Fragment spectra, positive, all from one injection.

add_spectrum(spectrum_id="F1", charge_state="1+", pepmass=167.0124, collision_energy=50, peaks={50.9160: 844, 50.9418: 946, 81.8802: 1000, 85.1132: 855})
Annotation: Likely inorganic or metal-containing ion. Confidence 0.65. The spectrum may be mixed. Eluted at 7.1 min.

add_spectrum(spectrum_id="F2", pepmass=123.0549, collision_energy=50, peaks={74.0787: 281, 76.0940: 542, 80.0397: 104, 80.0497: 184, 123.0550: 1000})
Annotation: Tentative composition C6H7N2O+. This scan alone may not settle the call. The spectrum may be mixed. Eluted at 7.1 min.

add_spectrum(spectrum_id="F3", pepmass=287.0801, collision_energy=50, peaks={97.0050: (675, "CH6O3P+"), 177.0673: (1000, "C7H14O3P+"), 180.0805: 651, 186.8183: 450, 274.8792: 410})
Annotation: [M+H]+ of C9H20O6P2; best candidate, uncertain: CCC1(COP(C)(=O)OC)COP(C)(=O)OC1. This scan alone may not settle the call. Confidence 0.65. Eluted at 7.1 min.
Ranked candidates for C9H20O6P2 [M+H]+: CCC1(COP(C)(=O)OC)COP(C)(=O)OC1 0.65 | other 0.35

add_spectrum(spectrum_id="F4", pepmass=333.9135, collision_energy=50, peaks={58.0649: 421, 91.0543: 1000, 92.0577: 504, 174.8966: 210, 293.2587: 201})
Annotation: No formula scored well. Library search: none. The spectrum may be mixed. Eluted at 7.1 min.

add_spectrum(spectrum_id="F5", charge_state="1+", pepmass=88.0754, collision_energy=50, peaks={43.0179: (209, "C2H3O+ (loss of C2H7N)"), 59.9503: 76, 70.0650: (535, "C4H8N+ (loss of H2O)"), 81.9837: 73, 88.0756: (1000, "C4H10NO+ (precursor)")})
Annotation: Ion C4H10NO+, likely [M+H]+ of C4H9NO; structure open. Confidence 0.74. Eluted at 7.1 min.

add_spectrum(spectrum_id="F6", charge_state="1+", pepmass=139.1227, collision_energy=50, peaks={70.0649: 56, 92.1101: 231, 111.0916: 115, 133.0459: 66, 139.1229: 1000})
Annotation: Tentative composition C8H15N2+. Eluted at 7.1 min.

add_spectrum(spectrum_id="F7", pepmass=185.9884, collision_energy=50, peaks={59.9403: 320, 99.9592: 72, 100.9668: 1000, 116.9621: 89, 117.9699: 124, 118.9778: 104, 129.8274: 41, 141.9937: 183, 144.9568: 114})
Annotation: Likely inorganic or metal-containing ion. Confidence 0.80. The spectrum may be mixed. Eluted at 7.1 min.

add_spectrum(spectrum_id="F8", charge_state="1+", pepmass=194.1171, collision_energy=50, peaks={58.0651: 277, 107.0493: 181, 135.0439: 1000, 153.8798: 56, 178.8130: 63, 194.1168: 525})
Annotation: Mass differences fit C3H9N to 135.0439. No formula scored well. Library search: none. Eluted at 7.1 min.

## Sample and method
Acquired on: Thermo Orbitrap Exploris 240
Sample metadata: run type: blank
Study: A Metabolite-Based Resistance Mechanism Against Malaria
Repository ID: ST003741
